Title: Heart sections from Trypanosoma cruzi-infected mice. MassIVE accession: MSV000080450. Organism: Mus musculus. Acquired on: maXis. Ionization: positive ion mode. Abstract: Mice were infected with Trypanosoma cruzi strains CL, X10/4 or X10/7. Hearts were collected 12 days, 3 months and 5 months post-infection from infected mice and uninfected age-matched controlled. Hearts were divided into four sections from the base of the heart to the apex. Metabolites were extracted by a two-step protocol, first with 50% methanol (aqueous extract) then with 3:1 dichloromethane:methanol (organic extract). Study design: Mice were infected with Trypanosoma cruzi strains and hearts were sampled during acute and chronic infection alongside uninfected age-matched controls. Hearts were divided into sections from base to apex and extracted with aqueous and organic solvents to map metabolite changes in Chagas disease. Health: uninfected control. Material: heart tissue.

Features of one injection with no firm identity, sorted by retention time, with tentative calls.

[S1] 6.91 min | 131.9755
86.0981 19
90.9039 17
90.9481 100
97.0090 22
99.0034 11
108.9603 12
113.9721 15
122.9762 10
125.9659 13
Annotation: Likely inorganic or metal-containing ion. Estimated probability 0.80.

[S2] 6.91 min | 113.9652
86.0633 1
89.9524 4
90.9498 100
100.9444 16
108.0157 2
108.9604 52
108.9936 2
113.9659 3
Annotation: Likely iron adduct ion: FeC2H4NO+. A better scan would help confirm this. Estimated probability 0.94.

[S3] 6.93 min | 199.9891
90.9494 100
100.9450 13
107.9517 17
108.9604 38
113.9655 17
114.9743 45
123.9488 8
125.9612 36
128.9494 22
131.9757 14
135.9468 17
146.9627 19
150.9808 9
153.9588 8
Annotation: Likely inorganic or metal-containing ion. Estimated probability 0.80.

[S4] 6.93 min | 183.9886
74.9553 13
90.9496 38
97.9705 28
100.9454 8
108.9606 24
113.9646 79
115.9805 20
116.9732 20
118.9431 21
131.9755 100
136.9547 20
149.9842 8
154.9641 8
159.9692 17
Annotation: Likely inorganic or metal-containing ion. Estimated probability 0.80.

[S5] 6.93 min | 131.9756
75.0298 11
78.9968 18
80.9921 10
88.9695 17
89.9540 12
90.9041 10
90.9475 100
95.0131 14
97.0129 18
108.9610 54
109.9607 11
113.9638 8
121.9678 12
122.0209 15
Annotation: Likely inorganic or metal-containing ion. A better scan would help confirm this. Estimated probability 0.78.

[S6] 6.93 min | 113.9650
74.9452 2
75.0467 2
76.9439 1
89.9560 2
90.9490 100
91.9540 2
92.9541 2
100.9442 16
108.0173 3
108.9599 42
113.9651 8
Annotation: Likely iron adduct ion: FeC2H4NO+. A better scan would help confirm this. Estimated probability 0.94.

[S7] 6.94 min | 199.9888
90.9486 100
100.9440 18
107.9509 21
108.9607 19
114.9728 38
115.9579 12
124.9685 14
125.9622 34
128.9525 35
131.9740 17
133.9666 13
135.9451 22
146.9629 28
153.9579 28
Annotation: Likely inorganic or metal-containing ion. Estimated probability 0.80.

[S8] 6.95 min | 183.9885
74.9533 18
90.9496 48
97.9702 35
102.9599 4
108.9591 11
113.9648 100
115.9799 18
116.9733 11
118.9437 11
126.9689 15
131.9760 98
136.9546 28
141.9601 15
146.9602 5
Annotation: Likely inorganic or metal-containing ion. Estimated probability 0.80.

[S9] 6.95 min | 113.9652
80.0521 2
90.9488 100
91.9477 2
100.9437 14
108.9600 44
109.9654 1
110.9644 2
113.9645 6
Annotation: Likely iron adduct ion: FeC2H4NO+. A better scan would help confirm this. Estimated probability 0.94.

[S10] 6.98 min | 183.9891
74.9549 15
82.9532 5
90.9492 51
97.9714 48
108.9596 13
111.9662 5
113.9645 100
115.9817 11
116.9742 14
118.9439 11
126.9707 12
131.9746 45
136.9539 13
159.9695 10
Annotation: Likely inorganic or metal-containing ion. Estimated probability 0.80.

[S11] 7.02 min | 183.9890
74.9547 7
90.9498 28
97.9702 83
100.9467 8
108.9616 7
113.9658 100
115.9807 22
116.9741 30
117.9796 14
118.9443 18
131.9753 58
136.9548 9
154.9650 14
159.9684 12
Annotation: Likely inorganic or metal-containing ion. Estimated probability 0.80.
